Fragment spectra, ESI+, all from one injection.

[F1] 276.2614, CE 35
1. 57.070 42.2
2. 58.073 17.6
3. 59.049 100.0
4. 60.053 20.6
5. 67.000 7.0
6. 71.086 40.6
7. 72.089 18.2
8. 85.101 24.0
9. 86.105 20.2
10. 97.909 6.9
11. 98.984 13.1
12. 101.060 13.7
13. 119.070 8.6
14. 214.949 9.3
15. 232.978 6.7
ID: C16H35O3+; most likely C16H34O3 as [M+H]+. No structure assigned. What was isolated is the M+1 isotope of that ion. (p = 0.92). It comes off at 6.4 min.

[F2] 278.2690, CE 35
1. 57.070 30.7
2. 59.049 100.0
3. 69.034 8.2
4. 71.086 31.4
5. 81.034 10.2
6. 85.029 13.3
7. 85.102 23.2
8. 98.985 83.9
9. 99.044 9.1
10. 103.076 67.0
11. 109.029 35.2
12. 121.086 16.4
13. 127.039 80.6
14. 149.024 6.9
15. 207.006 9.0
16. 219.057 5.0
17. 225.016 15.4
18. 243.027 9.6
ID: Fragments: 103.076 C5H11O2+, 59.049 C3H7O+. Ion formula probably C15H36NO3+. (p = 0.54). It comes off at 6.5 min.
Chance of each structure for C15H32O3 [M+NH4]+: 1-[2-(2-methoxyethoxy)ethoxy]decane, CCCCCCCCCCOCCOCCOC, p=0.41 | none of these, p=0.59

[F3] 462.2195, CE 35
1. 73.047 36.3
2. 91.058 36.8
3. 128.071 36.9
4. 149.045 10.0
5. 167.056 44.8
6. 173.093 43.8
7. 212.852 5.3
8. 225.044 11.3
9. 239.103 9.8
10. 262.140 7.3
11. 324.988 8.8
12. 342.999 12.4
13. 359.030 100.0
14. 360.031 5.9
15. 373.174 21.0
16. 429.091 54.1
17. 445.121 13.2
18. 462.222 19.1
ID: Likely siloxane background ion. (p = 0.95) The spectrum may be mixed. It comes off at 6.5 min.

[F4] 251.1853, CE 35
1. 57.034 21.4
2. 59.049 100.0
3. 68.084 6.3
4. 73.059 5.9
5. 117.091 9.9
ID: Fragment formulas: 59.049 C3H7O+, 57.034 C3H5O+. Tentatively Tetrapropylene glycol, CC(O)COC(C)COC(C)COC(C)CO (C12H26O5, [M+H]+). Likely class: Organooxygen compounds. (p = 0.52). It comes off at 6.5 min.
Chance of each structure for C12H26O5 [M+H]+: Tetrapropylene glycol, CC(O)COC(C)COC(C)COC(C)CO, p=0.52 | CC(O)COC(C)COCC(C)OCC(C)O, p=0.06 | 1-[2-[2-(2-hydroxypropoxy)propoxy]propoxy]propan-2-ol, CC(O)COCC(C)OCC(C)OCC(C)O, p=0.05 | CC(O)COCC(C)OC(C)COCC(C)O, p=0.05 | 3-[3-[3-(3-hydroxypropoxy)propoxy]propoxy]propan-1-ol, OCCCOCCCOCCCOCCCO, p=0.05 | none of these, p=0.27

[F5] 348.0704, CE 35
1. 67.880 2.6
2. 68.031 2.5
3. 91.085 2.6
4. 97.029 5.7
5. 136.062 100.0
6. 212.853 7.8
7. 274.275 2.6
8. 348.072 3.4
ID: Fragment formulas: 136.062 C5H6N5+, 97.029 C5H5O2+. Likely adenosine 5'-monophosphate, Nc1ncnc2c1ncn2C1OC(COP(=O)(O)O)C(O)C1O (C10H14N5O7P, [M+H]+). Likely class: Purine nucleotides. (p = 0.82). It comes off at 6.5 min.
Chance of each structure for C10H14N5O7P [M+H]+: adenosine 5'-monophosphate, Nc1ncnc2c1ncn2C1OC(COP(=O)(O)O)C(O)C1O, p=0.82 | none of these, p=0.18

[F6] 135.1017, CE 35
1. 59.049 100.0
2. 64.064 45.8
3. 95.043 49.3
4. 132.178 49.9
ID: C6H15O3+; most likely C6H14O3 as [M+H]+. No structure assigned. Some main peaks are unassigned, so the spectrum may be mixed. It comes off at 6.5 min.

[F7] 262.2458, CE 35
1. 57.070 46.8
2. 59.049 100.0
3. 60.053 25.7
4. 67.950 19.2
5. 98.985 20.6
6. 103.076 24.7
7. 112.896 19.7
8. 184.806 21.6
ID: [M+H]+ of C15H32O3; a weak lead is 1-[2-(2-methoxyethoxy)ethoxy]decane, CCCCCCCCCCOCCOCCOC or something close to it. Likely class: Organooxygen compounds. What was isolated is the M+1 isotope of that ion. (p = 0.57). It comes off at 6.5 min.

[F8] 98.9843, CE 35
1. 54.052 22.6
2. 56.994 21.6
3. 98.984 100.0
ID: Ion formula probably H4O4P+. May be an in-source fragment. It comes off at 6.5 min.

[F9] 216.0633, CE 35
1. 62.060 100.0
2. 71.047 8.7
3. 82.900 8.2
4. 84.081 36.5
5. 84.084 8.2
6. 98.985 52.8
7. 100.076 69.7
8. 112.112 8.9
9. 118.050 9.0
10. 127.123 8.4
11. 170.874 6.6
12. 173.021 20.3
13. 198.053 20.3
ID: Peaks explained: 198.053 C5H13NO5P+, 173.021 C3H10O6P+, 100.076 C5H10NO+, 98.985 H4O4P+, 84.081 C5H10N+, 62.060 C2H8NO+. Tentatively glycerol-3-phosphoethanolamine, NCCOP(=O)(O)OCC(O)CO (C5H14NO6P, [M+H]+). Likely class: Glycerophospholipids. (p = 0.70). It comes off at 6.5 min.
Chance of each structure for C5H14NO6P [M+H]+: glycerol-3-phosphoethanolamine, NCCOP(=O)(O)OCC(O)CO, p=0.70 | none of these, p=0.30

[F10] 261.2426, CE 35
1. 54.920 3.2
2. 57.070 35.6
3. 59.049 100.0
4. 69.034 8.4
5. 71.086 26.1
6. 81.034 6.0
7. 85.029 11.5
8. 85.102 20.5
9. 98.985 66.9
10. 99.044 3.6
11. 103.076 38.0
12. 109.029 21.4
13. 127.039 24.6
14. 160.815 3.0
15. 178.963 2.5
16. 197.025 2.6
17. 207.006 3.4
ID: Assigned ions: 103.076 C5H11O2+, 59.049 C3H7O+, 57.070 C4H9+. [M+H]+ of C15H32O3; a weak lead is 1-[2-(2-methoxyethoxy)ethoxy]decane, CCCCCCCCCCOCCOCCOC or something close to it. Likely class: Organooxygen compounds. (p = 0.63). It comes off at 6.5 min.
Chance of each structure for C15H32O3 [M+H]+: 1-[2-(2-methoxyethoxy)ethoxy]decane, CCCCCCCCCCOCCOCCOC, p=0.63 | none of these, p=0.37

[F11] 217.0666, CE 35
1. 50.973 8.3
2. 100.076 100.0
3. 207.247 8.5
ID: C5H15NO6P+; most likely C5H14NO6P as [M+H]+. No structure assigned. What was isolated is the M+1 isotope of that ion. (p = 0.79). It comes off at 6.5 min.

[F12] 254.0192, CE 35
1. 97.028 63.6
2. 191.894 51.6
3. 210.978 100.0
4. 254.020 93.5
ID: Tentatively glycerol-3-phosphoethanolamine, NCCOP(=O)(O)OCC(O)CO (C5H14NO6P, [M+K]+). Likely class: Glycerophospholipids. Another ion of the same compound would help confirm this. (p = 0.66). It comes off at 6.5 min.

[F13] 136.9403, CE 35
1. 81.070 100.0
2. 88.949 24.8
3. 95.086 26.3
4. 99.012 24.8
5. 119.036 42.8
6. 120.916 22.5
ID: Not annotated. It comes off at 6.5 min.

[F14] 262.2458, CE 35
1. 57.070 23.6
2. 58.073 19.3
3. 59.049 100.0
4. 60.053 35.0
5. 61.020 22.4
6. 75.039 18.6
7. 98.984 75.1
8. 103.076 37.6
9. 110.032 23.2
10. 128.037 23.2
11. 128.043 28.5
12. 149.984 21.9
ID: Composition C15H33O3+; not identified further. What was isolated is the M+1 isotope of that ion. It comes off at 6.5 min.

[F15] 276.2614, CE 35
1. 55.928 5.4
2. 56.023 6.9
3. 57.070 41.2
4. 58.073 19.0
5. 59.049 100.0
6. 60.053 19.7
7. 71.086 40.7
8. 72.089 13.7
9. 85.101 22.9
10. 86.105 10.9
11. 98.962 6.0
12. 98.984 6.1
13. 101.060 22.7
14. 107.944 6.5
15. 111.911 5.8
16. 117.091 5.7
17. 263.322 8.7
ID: C16H35O3+; most likely C16H34O3 as [M+H]+. No structure assigned. What was isolated is the M+1 isotope of that ion. (p = 0.92). It comes off at 6.5 min.

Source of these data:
Species: Vibrio cholerae
Instrument: Thermo Fusion Orbitrap
This injection: strain: N16961 background; method: hilic pos; material: bacterial cells
Dataset: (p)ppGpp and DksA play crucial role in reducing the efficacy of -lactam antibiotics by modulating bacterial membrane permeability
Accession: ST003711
